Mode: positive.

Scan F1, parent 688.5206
+ (below 10%): [87.0442 [C4H7O2+]; 612.5803; 608.5898; 117.0917; 77.8929]
++ (10-30%): [177.1122 [C8H17O4+]]
+++ (30-70%): [133.0858 [C6H13O3+]]
++++ (above 70% of base peak): [89.0597 [C4H9O2+]]
Annotation: Ion C34H74NO12+, likely [M+NH4]+ of C34H70O12; structure open. Class: Organooxygen compounds. tR 6.6 min.
Structure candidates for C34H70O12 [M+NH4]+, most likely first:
  CCCCCCCCCCCCOCCOCCOCCOCCOCCOCCOCCOCCOCCOCCOCCO: 0.36
  CCCCCCCCCCC(C)OCCOCCOCCOCCOCCOCCOCCOCCOCCOCCOCCO (in silico): 0.04
  not listed: 0.60

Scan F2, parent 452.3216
+ (below 10%): [273.1695; 261.1329; 55.0548 [C4H7+]; 83.0856 [C6H11+]; 156.0737; 73.0650; 164.1364; 318.1992; 83.0492; 146.1257; 199.0963; 129.0544]
++ (10-30%): [217.1073 [C10H17O5+]; 107.0703 [C4H11O3+]; 255.1590; 111.0441 [C6H7O2+]; 173.0809 [C8H13O4+]; 157.0860 [C8H13O3+]; 57.0704 [C4H9+ (piece *CCCC)]; 101.0962 [C6H13O+ (piece *CCOCCCC)]]
+++ (30-70%): [145.1223 [C8H17O2+ (piece *CCOCCOCCCC)]; 317.1957]
++++ (above 70% of base peak): [89.0598 [C4H9O2+]; 155.0703 [C8H11O3+]; 163.1329 [C8H19O3+ (piece *OCCOCCOCCCC)]]
Annotation: [M+NH4]+ of C22H42O8, probably Bis[2-(2-butoxyethoxy)ethyl] hexandioate, CCCCOCCOCCOC(=O)CCCCC(=O)OCCOCCOCCCC. tR 6.4 min.
Structure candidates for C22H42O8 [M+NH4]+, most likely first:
  Bis[2-(2-butoxyethoxy)ethyl] hexandioate, CCCCOCCOCCOC(=O)CCCCC(=O)OCCOCCOCCCC: 0.71
  bis[2-(2-butoxyethoxy)ethyl] 2-propylpropanedioate, CCCCOCCOCCOC(=O)C(CCC)C(=O)OCCOCCOCCCC: 0.03
  not listed: 0.26

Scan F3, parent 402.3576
+ (below 10%): [90.9767; 343.6665; 69.9037]
++ (10-30%): [402.3583 [C23H48NO4+ (precursor)]; 284.2654]
++++ (above 70% of base peak): [283.2630 [C18H35O2+]]
Annotation: Best ion formula, uncertain: C23H48NO4+. tR 6.5 min.

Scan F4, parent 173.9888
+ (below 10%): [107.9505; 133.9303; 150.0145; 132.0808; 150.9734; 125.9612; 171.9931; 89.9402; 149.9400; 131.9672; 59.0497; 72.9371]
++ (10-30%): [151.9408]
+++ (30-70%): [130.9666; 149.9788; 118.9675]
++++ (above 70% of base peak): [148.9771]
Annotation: Likely inorganic or metal-containing ion. tR 6.3 min.

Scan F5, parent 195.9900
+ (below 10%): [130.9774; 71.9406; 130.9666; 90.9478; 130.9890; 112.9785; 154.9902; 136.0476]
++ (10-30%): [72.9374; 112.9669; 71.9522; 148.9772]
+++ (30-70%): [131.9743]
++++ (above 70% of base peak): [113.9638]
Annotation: Likely inorganic or metal-containing ion. tR 6.2 min.

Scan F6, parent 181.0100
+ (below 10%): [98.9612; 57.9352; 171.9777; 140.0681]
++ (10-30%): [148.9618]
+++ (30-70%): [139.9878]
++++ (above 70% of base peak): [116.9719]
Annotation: Likely inorganic or metal-containing ion. tR 6.5 min.

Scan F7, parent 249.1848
+ (below 10%): [57.0702 [C4H9+]; 203.9385; 93.8896; 129.9553; 56.0180]
++ (10-30%): [226.9547; 226.8970; 137.0601 [C8H9O2+]; 208.9451]
+++ (30-70%): [193.1231 [C12H17O2+ (C4H8 lost)]]
++++ (above 70% of base peak): [249.1848 [C16H25O2+ (precursor)]]
Annotation: Ion C16H25O2+, likely [M+H]+ of C16H24O2; structure open. A better scan would help confirm this. tR 6.3 min.
Structure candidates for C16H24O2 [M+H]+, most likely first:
  3',5'-Bis(tert-butyl)-4'-hydroxyacetophenone, CC(=O)c1cc(C(C)(C)C)c(O)c(C(C)(C)C)c1: 0.44
  4-tert-butyl-3-methoxy-2-(3-methylbut-2-enyl)phenol, COc1c(C(C)(C)C)ccc(O)c1CC=C(C)C: 0.18
  not listed: 0.38

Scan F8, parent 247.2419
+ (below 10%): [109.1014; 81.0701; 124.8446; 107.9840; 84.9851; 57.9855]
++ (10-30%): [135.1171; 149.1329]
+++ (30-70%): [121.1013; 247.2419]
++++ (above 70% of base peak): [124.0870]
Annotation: Ion formula C18H31+; adduct and structure open. A better scan would help confirm this. Some main peaks are unassigned, so the spectrum may be mixed. tR 6.5 min.

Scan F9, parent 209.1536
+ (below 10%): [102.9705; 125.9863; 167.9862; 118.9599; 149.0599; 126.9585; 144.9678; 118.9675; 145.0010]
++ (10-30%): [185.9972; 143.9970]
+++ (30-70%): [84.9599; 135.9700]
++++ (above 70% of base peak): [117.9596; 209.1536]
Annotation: Ion formula C13H21O2+; adduct and structure open. A better scan would help confirm this. Some main peaks are unassigned, so the spectrum may be mixed. tR 6.2 min.

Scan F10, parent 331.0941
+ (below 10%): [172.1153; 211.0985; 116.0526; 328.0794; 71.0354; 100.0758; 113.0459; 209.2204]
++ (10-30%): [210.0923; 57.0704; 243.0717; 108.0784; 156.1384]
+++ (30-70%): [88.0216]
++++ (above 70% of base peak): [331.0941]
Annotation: No confident match or formula. tR 6.6 min.

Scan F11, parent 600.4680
+ (below 10%): [87.0442 [C4H7O2+]; 131.0704; 71.0858; 57.0705; 85.1014; 221.1387; 327.2026]
++ (10-30%): [177.1121 [C8H17O4+]; 415.2544 [C18H39O10+]]
+++ (30-70%): [133.0860 [C6H13O3+]]
++++ (above 70% of base peak): [89.0598 [C4H9O2+]]
Annotation: [M+NH4]+ of C30H62O10; probably Polidocanol, CCCCCCCCCCCCOCCOCCOCCOCCOCCOCCOCCOCCOCCO or a near isomer. Class: Organooxygen compounds. tR 6.7 min.
Structure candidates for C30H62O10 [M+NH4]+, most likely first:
  Polidocanol, CCCCCCCCCCCCOCCOCCOCCOCCOCCOCCOCCOCCOCCO: 0.86
  not listed: 0.14

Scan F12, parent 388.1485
+ (below 10%): [258.9957; 152.9038; 291.0785; 94.0983; 180.0328; 54.9712]
++ (10-30%): [184.8894]
+++ (30-70%): [388.1478 [C18H27N3NaOS2+ (precursor)]]
++++ (above 70% of base peak): [199.1803 [C11H23N2O+]]
Annotation: Ion C18H27N3NaOS2+, likely [M+Na]+ of C18H27N3OS2; structure open. Class: Benzothiazoles. This ion alone may not settle the call. tR 6.5 min.

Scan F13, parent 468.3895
+ (below 10%): [57.0704 [C4H9+]; 71.0861; 337.7356; 315.9294]
++ (10-30%): [177.1125]
+++ (30-70%): [133.0859; 283.1747 [C12H27O7+]]
++++ (above 70% of base peak): [89.0598]
Annotation: Ion C24H54NO7+, likely [M+NH4]+ of C24H50O7; structure open. Class: Organooxygen compounds. tR 6.7 min.
Structure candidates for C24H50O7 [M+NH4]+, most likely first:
  Hexaethylene glycol monododecyl ether, CCCCCCCCCCCCOCCOCCOCCOCCOCCOCCO: 0.15
  CCCCCCCCCCC(C)OCCOCCOCCOCCOCCOCCO (in silico): 0.05
  CCCCCCCC(CCCC)OCCOCCOCCOCCOCCOCCO: 0.04
  not listed: 0.76

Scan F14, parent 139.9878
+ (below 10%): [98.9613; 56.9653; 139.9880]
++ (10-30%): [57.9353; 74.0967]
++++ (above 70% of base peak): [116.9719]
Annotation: Likely inorganic or metal-containing ion. A better scan would help confirm this. tR 6.3 min.

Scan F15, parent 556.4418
+ (below 10%): [87.0443; 57.0704; 85.1013; 283.1754; 327.1996; 221.1398; 134.0894]
++ (10-30%): [371.2277 [C16H35O9+]; 177.1121 [C8H17O4+]]
+++ (30-70%): [133.0859 [C6H13O3+]]
++++ (above 70% of base peak): [89.0598 [C4H9O2+]]
Annotation: [M+NH4]+ of C28H58O9; probably Octaethylene glycol monododecyl ether, CCCCCCCCCCCCOCCOCCOCCOCCOCCOCCOCCOCCO or a near isomer. Class: Organooxygen compounds. tR 6.7 min.
Structure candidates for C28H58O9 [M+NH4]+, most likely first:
  Octaethylene glycol monododecyl ether, CCCCCCCCCCCCOCCOCCOCCOCCOCCOCCOCCOCCO: 0.74
  not listed: 0.26

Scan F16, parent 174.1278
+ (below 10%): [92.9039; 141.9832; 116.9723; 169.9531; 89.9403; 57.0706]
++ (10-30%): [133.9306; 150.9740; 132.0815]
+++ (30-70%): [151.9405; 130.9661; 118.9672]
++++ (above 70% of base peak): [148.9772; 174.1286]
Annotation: Likely inorganic or metal-containing ion. tR 6.3 min.

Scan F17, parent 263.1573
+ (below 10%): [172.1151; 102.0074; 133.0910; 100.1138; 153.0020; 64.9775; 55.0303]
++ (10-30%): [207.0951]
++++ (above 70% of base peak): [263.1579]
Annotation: Mass differences fit C4H8 to 207.0951. Ranked ion formulas (unconfirmed): C15H23N2S+ 0.18. tR 6.6 min.

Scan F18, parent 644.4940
+ (below 10%): [87.0442 [C4H7O2+]; 459.2811 [C20H43O11+]; 221.1383; 57.0704]
++ (10-30%): [177.1122 [C8H17O4+]]
+++ (30-70%): [133.0860 [C6H13O3+]]
++++ (above 70% of base peak): [89.0598 [C4H9O2+]]
Annotation: Ion C32H70NO11+, likely [M+NH4]+ of C32H66O11; structure open. Class: Organooxygen compounds. tR 6.6 min.
Structure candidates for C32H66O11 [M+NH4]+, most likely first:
  CCCCCCCCCCCCOCCOCCOCCOCCOCCOCCOCCOCCOCCOCCO: 0.37
  CC(C)CC(C)CC(CC(C)C)OCCOCCOCCOCCOCCOCCOCCOCCOCCOCCO: 0.06
  CCCCCCCCCCC(C)OCCOCCOCCOCCOCCOCCOCCOCCOCCOCCO (in silico): 0.04
  not listed: 0.53

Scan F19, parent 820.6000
+ (below 10%): [804.3719; 422.2001; 593.9238; 177.1112 [C8H17O4+]; 374.0406; 76.9936; 59.8910]
++ (10-30%): [87.0442 [C4H7O2+]]
+++ (30-70%): [133.0859 [C6H13O3+]]
++++ (above 70% of base peak): [89.0598 [C4H9O2+]]
Annotation: Tentatively CCCCCCCCCCCCOCCOCCOCCOCCOCCOCCOCCOCCOCCOCCOCCOCCOCCOCCO or a related isomer (C40H82O15, [M+NH4]+). tR 6.6 min.
Structure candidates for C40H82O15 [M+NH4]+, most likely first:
  CCCCCCCCCCCCOCCOCCOCCOCCOCCOCCOCCOCCOCCOCCOCCOCCOCCOCCO: 0.52
  not listed: 0.48

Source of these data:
MS platform: Q Exactive
Run type: blank
Dataset: ONR Primary - Rat - fecal
Accession: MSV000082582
